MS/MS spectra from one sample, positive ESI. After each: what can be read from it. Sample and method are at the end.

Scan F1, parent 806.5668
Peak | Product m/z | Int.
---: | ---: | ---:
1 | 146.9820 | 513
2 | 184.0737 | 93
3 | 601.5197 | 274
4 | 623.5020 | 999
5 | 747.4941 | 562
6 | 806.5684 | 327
Likely the lipid PC 36:3 (C44H82NO8P, [M+Na]+). tR 1153 s.
Annotated peaks: 146.9820 C2H5NaO4P+ | 747.4941 C41H73NaO8P+ (loss of C3H9N) | 806.5684 C44H82NNaO8P+ precursor

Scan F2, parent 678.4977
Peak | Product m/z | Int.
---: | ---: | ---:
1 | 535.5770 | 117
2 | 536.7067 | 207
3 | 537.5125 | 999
Likely inorganic or metal-containing ion. This scan alone may not settle the call. tR 1089 s.

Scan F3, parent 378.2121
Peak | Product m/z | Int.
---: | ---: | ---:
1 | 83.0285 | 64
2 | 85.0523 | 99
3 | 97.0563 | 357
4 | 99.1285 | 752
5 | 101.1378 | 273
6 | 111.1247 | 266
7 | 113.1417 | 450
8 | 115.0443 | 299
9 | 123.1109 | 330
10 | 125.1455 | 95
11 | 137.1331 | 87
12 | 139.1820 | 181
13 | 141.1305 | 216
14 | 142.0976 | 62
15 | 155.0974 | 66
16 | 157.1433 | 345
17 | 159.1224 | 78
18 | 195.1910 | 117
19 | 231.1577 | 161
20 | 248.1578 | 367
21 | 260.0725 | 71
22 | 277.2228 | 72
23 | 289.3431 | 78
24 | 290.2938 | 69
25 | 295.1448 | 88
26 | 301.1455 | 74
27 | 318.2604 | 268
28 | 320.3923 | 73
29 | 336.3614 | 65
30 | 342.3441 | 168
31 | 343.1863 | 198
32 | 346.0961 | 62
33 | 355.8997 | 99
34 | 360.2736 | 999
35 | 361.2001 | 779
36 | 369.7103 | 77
Ion formula probably C17H32NO8+. This scan alone may not settle the call. tR 1068 s.

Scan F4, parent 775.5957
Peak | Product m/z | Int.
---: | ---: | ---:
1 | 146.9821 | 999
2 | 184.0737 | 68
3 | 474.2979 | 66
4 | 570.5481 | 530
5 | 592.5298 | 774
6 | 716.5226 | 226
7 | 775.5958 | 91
Ion formula probably C42H84N2O8P+. This scan alone may not settle the call. tR 1166 s.
Annotated peaks: 184.0737 C5H15NO4P+ | 474.2979 C24H45NO6P+ | 592.5298 C37H70NO4+ | 716.5226 C39H75NO8P+ (loss of C3H9N) | 775.5958 C42H84N2O8P+ precursor

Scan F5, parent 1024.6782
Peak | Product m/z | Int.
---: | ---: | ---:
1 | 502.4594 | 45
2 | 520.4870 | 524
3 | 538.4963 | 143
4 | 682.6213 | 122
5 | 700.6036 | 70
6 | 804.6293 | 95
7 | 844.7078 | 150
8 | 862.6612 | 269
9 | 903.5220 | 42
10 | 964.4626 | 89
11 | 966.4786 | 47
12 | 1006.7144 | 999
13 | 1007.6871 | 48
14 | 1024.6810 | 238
Ion formula probably C52H98NO18+. This scan alone may not settle the call. Much of the strong signal is not assigned to this ion. tR 1068 s.

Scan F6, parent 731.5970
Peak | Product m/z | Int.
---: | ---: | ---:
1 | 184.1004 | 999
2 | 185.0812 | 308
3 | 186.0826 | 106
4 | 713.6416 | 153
A weak lead: SM 36:2;O2, C41H81N2O6P, [M+H]+. The selected precursor is its M+2 isotope peak. tR 1119 s.

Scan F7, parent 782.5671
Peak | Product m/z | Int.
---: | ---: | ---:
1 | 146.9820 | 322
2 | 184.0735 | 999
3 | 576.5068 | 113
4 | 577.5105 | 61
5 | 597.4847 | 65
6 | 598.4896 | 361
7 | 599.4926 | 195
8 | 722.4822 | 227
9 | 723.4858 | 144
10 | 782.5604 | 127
Ion formula probably C42H82NNaO8P+. Likely class: Glycerophospholipids. tR 1148 s.
Annotated peaks: 146.9820 C2H5NaO4P+ | 782.5604 C42H82NNaO8P+ precursor

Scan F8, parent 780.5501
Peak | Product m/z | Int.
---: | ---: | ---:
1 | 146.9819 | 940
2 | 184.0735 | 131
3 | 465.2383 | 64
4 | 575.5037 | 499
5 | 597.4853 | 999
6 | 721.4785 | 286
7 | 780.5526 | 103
Ion C42H80NNaO8P+, likely [M+Na]+ of C42H80NO8P; structure open. Likely class: Glycerophospholipids. tR 1151 s.
Annotated peaks: 146.9819 C2H5NaO4P+ | 465.2383 C23H39NaO6P+ | 721.4785 C39H71NaO8P+ (loss of C3H9N) | 780.5526 C42H80NNaO8P+ precursor

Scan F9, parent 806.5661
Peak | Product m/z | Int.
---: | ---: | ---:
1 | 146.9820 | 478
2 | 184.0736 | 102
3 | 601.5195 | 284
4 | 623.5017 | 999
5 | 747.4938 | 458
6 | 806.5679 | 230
Likely the lipid PC 36:3 (C44H82NO8P, [M+Na]+). tR 1174 s.
Annotated peaks: 146.9820 C2H5NaO4P+ | 747.4938 C41H73NaO8P+ (loss of C3H9N) | 806.5679 C44H82NNaO8P+ precursor

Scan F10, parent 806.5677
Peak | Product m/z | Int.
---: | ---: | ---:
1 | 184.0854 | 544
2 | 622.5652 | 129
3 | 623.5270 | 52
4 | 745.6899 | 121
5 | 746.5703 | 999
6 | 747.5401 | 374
Ion formula probably C46H81NO8P+. tR 1067 s.

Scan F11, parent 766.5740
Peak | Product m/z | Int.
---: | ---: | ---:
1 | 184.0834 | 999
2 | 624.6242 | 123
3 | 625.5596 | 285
Ion formula probably C44H81NO7P+. tR 1125 s.

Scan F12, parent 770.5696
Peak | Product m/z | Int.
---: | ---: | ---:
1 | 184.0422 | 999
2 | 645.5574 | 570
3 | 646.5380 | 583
Ion formula probably C43H81NO8P+. tR 1106 s.

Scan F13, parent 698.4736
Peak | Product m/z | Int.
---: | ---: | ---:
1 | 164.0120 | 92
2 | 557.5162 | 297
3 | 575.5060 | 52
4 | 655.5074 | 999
Composition C36H70NNaO8P+; not identified further. This scan alone may not settle the call. Much of the strong signal is not assigned to this ion. tR 1089 s.

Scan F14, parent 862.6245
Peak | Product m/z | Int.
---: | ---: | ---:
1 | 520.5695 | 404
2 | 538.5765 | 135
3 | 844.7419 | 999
Composition C46H88NO13+; not identified further. This scan alone may not settle the call. Much of the strong signal is not assigned to this ion. tR 1105 s.

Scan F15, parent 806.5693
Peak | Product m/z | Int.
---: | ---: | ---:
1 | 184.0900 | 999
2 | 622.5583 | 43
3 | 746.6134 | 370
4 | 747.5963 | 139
Composition C46H81NO8P+; not identified further. This scan alone may not settle the call. tR 1120 s.

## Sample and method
Source: Homo sapiens
Acquired on: LTQ Velos ETD
Method: LC-MS/MS lipidomics positive mode
Clinical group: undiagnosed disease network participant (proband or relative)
Material: blood plasma
Data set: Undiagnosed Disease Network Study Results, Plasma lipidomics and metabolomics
